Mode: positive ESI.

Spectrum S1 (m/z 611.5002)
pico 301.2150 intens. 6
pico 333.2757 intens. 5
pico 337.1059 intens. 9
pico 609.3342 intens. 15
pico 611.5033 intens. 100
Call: Best ion formula, uncertain: C32H68NO9+. The selected precursor is its M+1 isotope peak. Eluted at 9.0 min.

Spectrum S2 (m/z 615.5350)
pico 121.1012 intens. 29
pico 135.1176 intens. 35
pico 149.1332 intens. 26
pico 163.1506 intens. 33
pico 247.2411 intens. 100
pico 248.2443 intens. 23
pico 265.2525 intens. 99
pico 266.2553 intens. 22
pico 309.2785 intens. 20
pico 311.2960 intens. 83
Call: Tentatively ethyl 12-[(Z)-octadec-9-enoyl]oxyoctadecanoate, CCCCCCCCC=CCCCCCCCC(=O)OC(CCCCCC)CCCCCCCCCCC(=O)OCC or a related isomer (C38H72O4, [M+Na]+). This ion alone may not settle the call. Eluted at 10.3 min.
Assigned peaks: 311.2960 C20H39O2+; 149.1332 C11H17+; 135.1176 C10H15+; 121.1012 C9H13+

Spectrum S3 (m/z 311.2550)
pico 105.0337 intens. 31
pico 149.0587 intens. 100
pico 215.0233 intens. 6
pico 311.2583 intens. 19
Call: Best ion formula, uncertain: C19H35O3+. This ion alone may not settle the call. Eluted at 7.3 min.

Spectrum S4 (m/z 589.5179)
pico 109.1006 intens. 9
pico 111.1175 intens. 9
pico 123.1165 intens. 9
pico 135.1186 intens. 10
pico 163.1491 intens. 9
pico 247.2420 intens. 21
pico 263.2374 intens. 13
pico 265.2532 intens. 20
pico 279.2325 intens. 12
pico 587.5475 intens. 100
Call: Low-mass fragments fit 163.1491 C12H19+, 135.1186 C10H15+, 111.1175 C8H15+. Eluted at 9.4 min.

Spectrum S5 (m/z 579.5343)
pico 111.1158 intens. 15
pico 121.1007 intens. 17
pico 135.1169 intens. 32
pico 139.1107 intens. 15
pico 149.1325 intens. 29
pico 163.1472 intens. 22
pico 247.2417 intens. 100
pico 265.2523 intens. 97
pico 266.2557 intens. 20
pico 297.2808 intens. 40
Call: Best ion formula, uncertain: C37H71O4+. Eluted at 11.7 min.
Assigned peaks: 297.2808 C19H37O2+; 265.2523 C18H33O+; 247.2417 C18H31+; 163.1472 C12H19+; 149.1325 C11H17+; 139.1107 C9H15O+; 135.1169 C10H15+; 121.1007 C9H13+; 111.1158 C8H15+

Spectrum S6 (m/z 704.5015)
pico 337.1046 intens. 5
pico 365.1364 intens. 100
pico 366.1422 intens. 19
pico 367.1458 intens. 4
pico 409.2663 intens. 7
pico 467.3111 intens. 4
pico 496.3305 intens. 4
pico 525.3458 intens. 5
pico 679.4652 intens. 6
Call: Ranked ion formulas (unconfirmed): C41H71NO6P+ (score 0.10, explains 92%). Eluted at 12.0 min.

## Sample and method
Organism: Homo sapiens
Mass spectrometer: maXis
Preparation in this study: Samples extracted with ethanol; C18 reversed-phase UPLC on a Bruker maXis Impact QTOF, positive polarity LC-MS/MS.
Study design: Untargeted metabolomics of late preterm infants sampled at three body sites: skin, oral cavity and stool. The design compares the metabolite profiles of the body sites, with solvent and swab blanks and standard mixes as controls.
Material: feces
Method: C18 RP-UPLC maXis Impact positive mode
Clinical group: healthy late preterm infant
MassIVE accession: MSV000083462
